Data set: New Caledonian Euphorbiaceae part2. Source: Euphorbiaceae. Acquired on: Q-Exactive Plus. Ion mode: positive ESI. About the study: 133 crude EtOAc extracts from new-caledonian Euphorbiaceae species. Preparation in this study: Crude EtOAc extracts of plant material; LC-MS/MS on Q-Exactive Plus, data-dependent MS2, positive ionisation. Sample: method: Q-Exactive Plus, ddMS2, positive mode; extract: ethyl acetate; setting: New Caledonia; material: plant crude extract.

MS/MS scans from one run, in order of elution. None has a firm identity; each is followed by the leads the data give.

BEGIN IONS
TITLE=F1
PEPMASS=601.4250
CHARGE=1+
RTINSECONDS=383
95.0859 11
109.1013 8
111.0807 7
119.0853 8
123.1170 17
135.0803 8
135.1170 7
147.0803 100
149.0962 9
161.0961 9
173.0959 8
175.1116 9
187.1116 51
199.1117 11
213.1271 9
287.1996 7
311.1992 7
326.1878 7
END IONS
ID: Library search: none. Formula: undetermined. Small ions: 173.0959 C12H13O+, 149.0962 C10H13O+, 147.0803 C10H11O+, 135.1170 C10H15+, 135.0803 C9H11O+, 123.1170 C9H15+, 119.0853 C9H11+, 111.0807 C7H11O+, 109.1013 C8H13+, 95.0859 C7H11+.

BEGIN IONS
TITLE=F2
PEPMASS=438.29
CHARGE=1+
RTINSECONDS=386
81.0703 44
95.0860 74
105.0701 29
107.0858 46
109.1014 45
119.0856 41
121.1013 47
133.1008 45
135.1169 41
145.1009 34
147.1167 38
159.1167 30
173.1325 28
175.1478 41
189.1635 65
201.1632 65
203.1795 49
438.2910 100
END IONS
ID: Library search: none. Formula: undetermined. Small ions: 173.1325 C13H17+, 159.1167 C12H15+, 147.1167 C11H15+, 135.1169 C10H15+, 121.1013 C9H13+, 119.0856 C9H11+, 109.1014 C8H13+, 107.0858 C8H11+, 105.0701 C8H9+, 95.0860 C7H11+, 81.0703 C6H9+.

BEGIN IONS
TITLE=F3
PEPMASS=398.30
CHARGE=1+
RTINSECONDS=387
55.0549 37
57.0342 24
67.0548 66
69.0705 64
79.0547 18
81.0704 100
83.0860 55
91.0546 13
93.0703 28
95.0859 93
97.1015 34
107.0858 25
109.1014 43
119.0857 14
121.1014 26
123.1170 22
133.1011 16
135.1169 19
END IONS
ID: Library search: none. Formula: undetermined. Small ions: 135.1169 C10H15+, 133.1011 C10H13+, 123.1170 C9H15+, 121.1014 C9H13+, 119.0857 C9H11+, 109.1014 C8H13+, 107.0858 C8H11+, 97.1015 C7H13+, 95.0859 C7H11+, 93.0703 C7H9+, 91.0546 C7H7+, 83.0860 C6H11+, 81.0704 C6H9+, 79.0547 C6H7+, 69.0705 C5H9+, 67.0548 C5H7+.

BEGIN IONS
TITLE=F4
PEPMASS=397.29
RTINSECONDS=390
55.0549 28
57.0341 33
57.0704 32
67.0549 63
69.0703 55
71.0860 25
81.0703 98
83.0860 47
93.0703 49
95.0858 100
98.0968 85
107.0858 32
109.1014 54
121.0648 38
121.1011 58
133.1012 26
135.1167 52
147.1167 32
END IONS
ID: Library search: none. Formula: undetermined. Small ions: 147.1167 C11H15+, 135.1167 C10H15+, 133.1012 C10H13+, 121.1011 C9H13+, 121.0648 C8H9O+, 109.1014 C8H13+, 107.0858 C8H11+, 98.0968 C6H12N+, 95.0858 C7H11+, 93.0703 C7H9+, 83.0860 C6H11+, 81.0703 C6H9+, 71.0860 C5H11+, 69.0703 C5H9+, 57.0704 C4H9+.

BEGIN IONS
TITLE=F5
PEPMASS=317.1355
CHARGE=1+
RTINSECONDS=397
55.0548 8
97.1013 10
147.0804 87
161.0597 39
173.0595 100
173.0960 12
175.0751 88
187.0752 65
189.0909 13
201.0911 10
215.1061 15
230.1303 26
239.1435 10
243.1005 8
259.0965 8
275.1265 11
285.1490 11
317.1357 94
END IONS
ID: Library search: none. Formula: undetermined. Small ions: 173.0960 C12H13O+, 147.0804 C10H11O+, 97.1013 C7H13+.

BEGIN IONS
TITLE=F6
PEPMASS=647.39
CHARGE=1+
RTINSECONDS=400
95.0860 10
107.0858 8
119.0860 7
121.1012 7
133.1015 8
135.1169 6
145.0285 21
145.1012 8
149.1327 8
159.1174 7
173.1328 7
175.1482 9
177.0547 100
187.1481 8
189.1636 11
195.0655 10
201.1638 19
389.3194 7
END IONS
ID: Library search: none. Formula: undetermined. Small ions: 173.1328 C13H17+, 159.1174 C12H15+, 149.1327 C11H17+, 145.1012 C11H13+, 135.1169 C10H15+, 133.1015 C10H13+, 121.1012 C9H13+, 119.0860 C9H11+, 107.0858 C8H11+, 95.0860 C7H11+.

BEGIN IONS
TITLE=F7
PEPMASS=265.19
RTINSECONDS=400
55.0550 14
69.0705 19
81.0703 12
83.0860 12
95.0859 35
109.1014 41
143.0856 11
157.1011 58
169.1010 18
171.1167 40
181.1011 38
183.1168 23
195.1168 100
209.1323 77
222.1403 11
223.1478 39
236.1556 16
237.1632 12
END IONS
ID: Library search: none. Formula: undetermined. Small ions: 109.1014 C8H13+, 95.0859 C7H11+, 83.0860 C6H11+, 81.0703 C6H9+.

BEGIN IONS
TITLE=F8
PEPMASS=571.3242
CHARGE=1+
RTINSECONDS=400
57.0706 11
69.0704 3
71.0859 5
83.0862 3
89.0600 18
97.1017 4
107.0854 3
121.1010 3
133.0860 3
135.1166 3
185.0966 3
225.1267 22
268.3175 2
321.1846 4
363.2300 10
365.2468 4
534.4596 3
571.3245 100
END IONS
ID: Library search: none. Formula: undetermined. Small ions: 135.1166 C10H15+, 133.0860 C6H13O3+, 121.1010 C9H13+, 107.0854 C8H11+, 97.1017 C7H13+, 89.0600 C4H9O2+, 71.0859 C5H11+, 69.0704 C5H9+.

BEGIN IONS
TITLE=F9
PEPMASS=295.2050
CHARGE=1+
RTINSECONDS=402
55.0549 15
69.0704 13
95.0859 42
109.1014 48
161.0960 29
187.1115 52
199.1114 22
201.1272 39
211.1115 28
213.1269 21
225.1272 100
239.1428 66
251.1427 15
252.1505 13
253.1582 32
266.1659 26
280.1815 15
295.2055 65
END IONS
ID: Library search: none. Formula: undetermined. Small ions: 161.0960 C11H13O+, 109.1014 C8H13+, 95.0859 C7H11+, 69.0704 C5H9+.

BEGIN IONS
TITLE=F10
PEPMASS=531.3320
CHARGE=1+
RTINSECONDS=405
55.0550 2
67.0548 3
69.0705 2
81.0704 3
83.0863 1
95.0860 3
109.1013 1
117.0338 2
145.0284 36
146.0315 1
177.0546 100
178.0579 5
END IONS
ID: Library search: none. Formula: undetermined.

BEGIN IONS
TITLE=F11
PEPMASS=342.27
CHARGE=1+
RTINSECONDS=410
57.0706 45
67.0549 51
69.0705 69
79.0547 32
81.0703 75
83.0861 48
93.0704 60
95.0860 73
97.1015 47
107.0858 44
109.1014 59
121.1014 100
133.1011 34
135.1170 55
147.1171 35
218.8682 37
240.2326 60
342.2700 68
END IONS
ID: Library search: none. Formula: undetermined. Small ions: 135.1170 C10H15+, 133.1011 C10H13+, 121.1014 C9H13+, 109.1014 C8H13+, 107.0858 C8H11+, 97.1015 C7H13+, 95.0860 C7H11+, 93.0704 C7H9+, 83.0861 C6H11+, 81.0703 C6H9+, 79.0547 C6H7+.

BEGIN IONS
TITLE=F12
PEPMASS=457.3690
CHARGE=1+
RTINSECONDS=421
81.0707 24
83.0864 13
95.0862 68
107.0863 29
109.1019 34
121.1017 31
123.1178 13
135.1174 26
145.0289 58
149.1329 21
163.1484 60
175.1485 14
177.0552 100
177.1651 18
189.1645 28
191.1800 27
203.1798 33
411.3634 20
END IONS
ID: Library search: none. Formula: undetermined. Small ions: 163.1484 C12H19+, 149.1329 C11H17+, 135.1174 C10H15+, 121.1017 C9H13+.

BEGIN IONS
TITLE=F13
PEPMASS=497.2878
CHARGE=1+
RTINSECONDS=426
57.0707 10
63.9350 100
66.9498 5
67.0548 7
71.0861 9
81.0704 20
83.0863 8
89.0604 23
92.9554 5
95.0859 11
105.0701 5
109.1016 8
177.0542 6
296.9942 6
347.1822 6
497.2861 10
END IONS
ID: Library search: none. Formula: undetermined. Small ions: 109.1016 C8H13+, 105.0701 C8H9+, 95.0859 C7H11+, 81.0704 C6H9+, 71.0861 C5H11+, 67.0548 C5H7+.

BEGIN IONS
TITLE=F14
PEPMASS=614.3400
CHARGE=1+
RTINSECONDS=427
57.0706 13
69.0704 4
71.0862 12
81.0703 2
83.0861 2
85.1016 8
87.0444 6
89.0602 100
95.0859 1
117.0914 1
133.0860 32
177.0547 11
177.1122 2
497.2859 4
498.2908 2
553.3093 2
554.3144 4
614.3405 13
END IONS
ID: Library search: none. Formula: undetermined. Small ions: 133.0860 C6H13O3+, 89.0602 C4H9O2+, 87.0444 C4H7O2+, 85.1016 C6H13+.

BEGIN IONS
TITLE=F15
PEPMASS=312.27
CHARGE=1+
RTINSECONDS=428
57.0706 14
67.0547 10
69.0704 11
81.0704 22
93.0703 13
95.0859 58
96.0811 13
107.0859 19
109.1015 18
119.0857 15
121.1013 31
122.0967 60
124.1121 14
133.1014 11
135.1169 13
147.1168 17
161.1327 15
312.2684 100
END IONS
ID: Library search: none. Formula: undetermined. Small ions: 161.1327 C12H17+, 147.1168 C11H15+, 135.1169 C10H15+, 133.1014 C10H13+, 124.1121 C8H14N+, 122.0967 C8H12N+, 121.1013 C9H13+, 119.0857 C9H11+, 109.1015 C8H13+, 107.0859 C8H11+, 96.0811 C6H10N+, 95.0859 C7H11+, 93.0703 C7H9+, 81.0704 C6H9+, 69.0704 C5H9+, 67.0547 C5H7+.

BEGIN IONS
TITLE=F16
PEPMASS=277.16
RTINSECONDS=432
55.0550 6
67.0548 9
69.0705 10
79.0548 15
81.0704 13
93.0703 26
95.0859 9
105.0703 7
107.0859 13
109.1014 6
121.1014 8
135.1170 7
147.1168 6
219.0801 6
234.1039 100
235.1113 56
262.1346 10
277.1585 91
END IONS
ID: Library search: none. Formula: undetermined. Small ions: 109.1014 C8H13+, 107.0859 C8H11+, 105.0703 C8H9+, 95.0859 C7H11+, 93.0703 C7H9+, 81.0704 C6H9+, 79.0548 C6H7+.

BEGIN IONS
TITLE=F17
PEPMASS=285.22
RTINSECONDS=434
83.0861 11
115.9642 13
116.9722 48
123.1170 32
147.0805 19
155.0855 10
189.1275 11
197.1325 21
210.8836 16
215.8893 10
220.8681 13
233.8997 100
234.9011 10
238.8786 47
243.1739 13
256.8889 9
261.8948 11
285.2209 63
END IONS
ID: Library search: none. Formula: undetermined. Small ions: 155.0855 C12H11+, 123.1170 C9H15+, 83.0861 C6H11+.

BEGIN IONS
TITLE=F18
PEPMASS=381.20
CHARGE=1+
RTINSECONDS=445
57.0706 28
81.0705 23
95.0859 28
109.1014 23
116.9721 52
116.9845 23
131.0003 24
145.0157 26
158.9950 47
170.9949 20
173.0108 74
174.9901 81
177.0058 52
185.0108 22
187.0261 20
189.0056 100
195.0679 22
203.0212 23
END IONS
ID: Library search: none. Formula: undetermined. Small ions: 109.1014 C8H13+, 95.0859 C7H11+, 81.0705 C6H9+.

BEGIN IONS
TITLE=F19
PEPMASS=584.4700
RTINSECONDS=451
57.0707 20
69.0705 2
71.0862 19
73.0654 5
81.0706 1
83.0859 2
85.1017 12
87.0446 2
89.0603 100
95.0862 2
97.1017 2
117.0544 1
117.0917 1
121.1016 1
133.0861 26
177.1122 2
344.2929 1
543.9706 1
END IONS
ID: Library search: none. Formula: undetermined. Small ions: 133.0861 C6H13O3+, 89.0603 C4H9O2+, 85.1017 C6H13+.

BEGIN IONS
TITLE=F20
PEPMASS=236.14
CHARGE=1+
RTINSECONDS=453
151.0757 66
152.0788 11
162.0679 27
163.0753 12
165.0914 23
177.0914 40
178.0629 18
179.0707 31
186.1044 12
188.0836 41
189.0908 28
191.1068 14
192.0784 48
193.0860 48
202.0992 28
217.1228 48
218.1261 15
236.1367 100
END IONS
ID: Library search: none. Formula: undetermined. Small ions: 165.0914 C10H13O2+, 151.0757 C9H11O2+.

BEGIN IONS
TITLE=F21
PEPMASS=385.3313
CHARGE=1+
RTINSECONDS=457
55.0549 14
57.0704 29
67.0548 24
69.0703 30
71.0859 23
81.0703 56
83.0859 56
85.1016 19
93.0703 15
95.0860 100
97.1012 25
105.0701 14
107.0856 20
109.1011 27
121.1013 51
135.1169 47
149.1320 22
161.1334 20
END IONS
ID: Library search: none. Formula: undetermined. Small ions: 135.1169 C10H15+, 121.1013 C9H13+, 109.1011 C8H13+, 107.0856 C8H11+, 105.0701 C8H9+, 97.1012 C7H13+, 95.0860 C7H11+, 93.0703 C7H9+, 85.1016 C6H13+, 83.0859 C6H11+, 81.0703 C6H9+, 71.0859 C5H11+, 69.0703 C5H9+, 67.0548 C5H7+, 57.0704 C4H9+.

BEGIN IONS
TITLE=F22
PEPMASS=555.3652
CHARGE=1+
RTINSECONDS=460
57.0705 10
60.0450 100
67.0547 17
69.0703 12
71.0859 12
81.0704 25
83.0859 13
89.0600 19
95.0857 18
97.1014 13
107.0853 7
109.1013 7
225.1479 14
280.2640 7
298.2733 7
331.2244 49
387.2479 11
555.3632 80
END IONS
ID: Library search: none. Formula: undetermined. Small ions: 109.1013 C8H13+, 107.0853 C8H11+, 97.1014 C7H13+, 95.0857 C7H11+, 89.0600 C4H9O2+, 83.0859 C6H11+, 81.0704 C6H9+, 71.0859 C5H11+, 69.0703 C5H9+, 67.0547 C5H7+.

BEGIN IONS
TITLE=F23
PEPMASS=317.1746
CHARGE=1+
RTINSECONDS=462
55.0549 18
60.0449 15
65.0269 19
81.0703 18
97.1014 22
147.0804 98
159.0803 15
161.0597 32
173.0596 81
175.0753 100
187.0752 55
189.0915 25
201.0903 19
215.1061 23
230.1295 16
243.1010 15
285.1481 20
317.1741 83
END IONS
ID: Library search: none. Formula: undetermined. Small ions: 159.0803 C11H11O+, 147.0804 C10H11O+, 97.1014 C7H13+, 81.0703 C6H9+, 60.0449 C2H6NO+.

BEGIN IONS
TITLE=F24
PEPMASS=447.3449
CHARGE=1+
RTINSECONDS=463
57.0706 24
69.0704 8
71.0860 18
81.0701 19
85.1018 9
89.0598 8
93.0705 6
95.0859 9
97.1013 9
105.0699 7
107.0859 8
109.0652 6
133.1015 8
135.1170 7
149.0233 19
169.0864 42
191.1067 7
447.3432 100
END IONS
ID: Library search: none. Formula: undetermined. Small ions: 169.0864 C9H13O3+, 149.0233 C8H5O3+, 135.1170 C10H15+, 133.1015 C10H13+, 109.0652 C7H9O+, 107.0859 C8H11+, 105.0699 C8H9+, 97.1013 C7H13+, 95.0859 C7H11+, 93.0705 C7H9+, 89.0598 C4H9O2+, 85.1018 C6H13+, 81.0701 C6H9+, 71.0860 C5H11+, 69.0704 C5H9+.

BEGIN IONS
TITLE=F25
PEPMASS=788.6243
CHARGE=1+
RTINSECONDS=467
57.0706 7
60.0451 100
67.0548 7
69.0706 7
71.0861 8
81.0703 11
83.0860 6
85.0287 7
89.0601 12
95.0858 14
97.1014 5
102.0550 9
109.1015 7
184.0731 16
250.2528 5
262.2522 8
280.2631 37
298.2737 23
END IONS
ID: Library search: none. Formula: undetermined. Small ions: 109.1015 C8H13+, 102.0550 C4H8NO2+, 97.1014 C7H13+, 95.0858 C7H11+, 89.0601 C4H9O2+, 85.0287 C4H5O2+, 83.0860 C6H11+, 81.0703 C6H9+, 71.0861 C5H11+, 67.0548 C5H7+.
